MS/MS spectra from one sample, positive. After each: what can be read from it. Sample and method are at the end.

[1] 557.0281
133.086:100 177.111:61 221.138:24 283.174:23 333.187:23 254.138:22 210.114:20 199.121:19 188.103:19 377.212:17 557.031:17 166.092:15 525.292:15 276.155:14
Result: Formula: undetermined. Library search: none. Retention time: 483 s.

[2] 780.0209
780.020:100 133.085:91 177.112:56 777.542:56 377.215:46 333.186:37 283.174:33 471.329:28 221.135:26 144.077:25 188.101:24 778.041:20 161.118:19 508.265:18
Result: Formula: undetermined. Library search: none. Retention time: 486 s.

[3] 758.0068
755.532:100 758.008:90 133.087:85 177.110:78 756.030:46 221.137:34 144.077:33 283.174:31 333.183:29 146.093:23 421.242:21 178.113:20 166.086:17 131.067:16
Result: Formula: undetermined. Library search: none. Retention time: 486 s.

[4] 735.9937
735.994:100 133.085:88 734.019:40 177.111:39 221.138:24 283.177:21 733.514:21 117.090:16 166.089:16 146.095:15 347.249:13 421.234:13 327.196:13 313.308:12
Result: Fragments with one fitting formula: 146.095 C10H12N+. Formula: undetermined. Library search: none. Retention time: 487 s.

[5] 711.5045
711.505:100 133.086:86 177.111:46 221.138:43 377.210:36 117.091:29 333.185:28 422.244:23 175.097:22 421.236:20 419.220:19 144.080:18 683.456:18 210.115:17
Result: Fragments with one fitting formula: 144.080 C10H10N+, 117.091 C6H13O2+. Formula: undetermined. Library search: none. Retention time: 490 s.

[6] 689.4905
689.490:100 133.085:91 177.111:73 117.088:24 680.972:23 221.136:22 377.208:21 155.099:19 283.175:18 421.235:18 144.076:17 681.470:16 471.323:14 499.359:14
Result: Fragments with one fitting formula: 144.076 C5H10N3O2+. Formula: undetermined. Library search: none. Retention time: 491 s.

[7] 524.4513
507.423:100[C28H59O7+ (loss of NH3)] 508.424:47 524.451:36[C28H62NO7+ (precursor)] 283.175:22[C12H27O7+] 177.111:20 133.087:12 522.593:11 284.182:8 357.337:8 313.312:8 509.419:7 225.257:5[C16H33+] 239.151:5 313.274:5
Result: Tentatively CCCCCCCCCCCCCCCCOCCOCCOCCOCCOCCOCCO or a related isomer (C28H58O7, [M+NH4]+). Likely class: Organooxygen compounds. Confidence 0.51. Retention time: 524 s.
Structure candidates for C28H58O7 [M+NH4]+, most likely first: 51% CCCCCCCCCCCCCCCCOCCOCCOCCOCCOCCOCCO; 49% none of these

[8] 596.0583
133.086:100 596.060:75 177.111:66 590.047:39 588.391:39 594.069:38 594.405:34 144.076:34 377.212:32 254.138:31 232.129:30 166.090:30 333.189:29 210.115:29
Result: Fragments with one fitting formula: 144.076 C5H10N3O2+. Formula: undetermined. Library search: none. Retention time: 528 s.

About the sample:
Sample origin: Alcyonacea (coral)
Mass spectrometer: maXis 4G
Preparation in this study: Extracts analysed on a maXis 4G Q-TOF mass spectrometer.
This injection: material: coral extract; method: maXis 4G, LC-MS/MS
Data set: SIO coral
Keywords: coral
Accession: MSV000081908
